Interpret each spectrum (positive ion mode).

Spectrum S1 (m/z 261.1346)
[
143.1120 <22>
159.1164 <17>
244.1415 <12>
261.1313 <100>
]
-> Best ion formula, uncertain: C12H21O6+. A better scan would help confirm this. tR 536 s.

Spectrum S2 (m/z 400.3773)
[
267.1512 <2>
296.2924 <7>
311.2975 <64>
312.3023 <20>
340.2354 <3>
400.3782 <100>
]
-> Best ion formula, uncertain: C24H50NO3+. A better scan would help confirm this. tR 432 s.

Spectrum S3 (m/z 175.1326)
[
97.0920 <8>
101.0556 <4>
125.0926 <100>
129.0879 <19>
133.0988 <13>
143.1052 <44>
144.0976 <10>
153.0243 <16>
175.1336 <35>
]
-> Best ion formula, uncertain: C9H19O3+. Some main peaks are unassigned, so the spectrum may be mixed. tR 211 s.

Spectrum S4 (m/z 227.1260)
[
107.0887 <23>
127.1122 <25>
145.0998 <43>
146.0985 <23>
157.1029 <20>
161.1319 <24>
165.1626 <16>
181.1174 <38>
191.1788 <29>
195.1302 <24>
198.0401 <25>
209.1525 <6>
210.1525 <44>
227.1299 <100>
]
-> By mass alone: 161.1319 C12H17+, 127.1122 C8H15O+. No formula scored well. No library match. tR 296 s.

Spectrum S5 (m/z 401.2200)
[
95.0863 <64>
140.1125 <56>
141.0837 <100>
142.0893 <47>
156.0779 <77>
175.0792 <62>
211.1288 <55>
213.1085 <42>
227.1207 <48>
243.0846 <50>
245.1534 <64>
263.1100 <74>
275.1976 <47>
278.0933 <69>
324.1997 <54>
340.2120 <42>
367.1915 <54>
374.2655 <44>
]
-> Best ion formula, uncertain: C20H33O8+. This ion alone may not settle the call. tR 244 s.

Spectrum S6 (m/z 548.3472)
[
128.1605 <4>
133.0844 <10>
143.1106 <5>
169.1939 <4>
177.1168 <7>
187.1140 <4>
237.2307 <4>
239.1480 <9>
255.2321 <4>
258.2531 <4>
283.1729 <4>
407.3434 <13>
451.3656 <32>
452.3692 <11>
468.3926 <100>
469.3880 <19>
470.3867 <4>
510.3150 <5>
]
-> Best ion formula, uncertain: C24H54NO10S+. tR 359 s.

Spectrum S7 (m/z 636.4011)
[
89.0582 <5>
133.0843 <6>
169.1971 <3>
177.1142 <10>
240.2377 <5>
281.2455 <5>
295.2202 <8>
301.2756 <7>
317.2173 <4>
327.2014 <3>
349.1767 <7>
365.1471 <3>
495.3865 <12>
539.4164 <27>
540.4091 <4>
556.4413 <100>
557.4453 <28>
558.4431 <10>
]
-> Ion C28H62NO12S+, likely [M+NH4]+ of C28H58O12S; structure open. tR 365 s.

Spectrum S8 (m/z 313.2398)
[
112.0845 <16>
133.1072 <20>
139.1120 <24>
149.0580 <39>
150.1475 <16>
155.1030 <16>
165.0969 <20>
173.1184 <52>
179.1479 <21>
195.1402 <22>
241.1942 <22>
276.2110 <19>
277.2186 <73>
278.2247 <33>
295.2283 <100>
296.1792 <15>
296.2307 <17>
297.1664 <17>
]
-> Precursor loses H2O to 295.2283, 2 H2O to 277.2186. No formula scored well. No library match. tR 251 s.

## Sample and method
Species: Homo sapiens
Mass spectrometer: maXis
Preparation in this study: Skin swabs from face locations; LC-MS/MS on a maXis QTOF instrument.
Treatment: Colgate facial cleanser
Time: day 14, 24 hours after use
Material: facial skin swab
Dataset: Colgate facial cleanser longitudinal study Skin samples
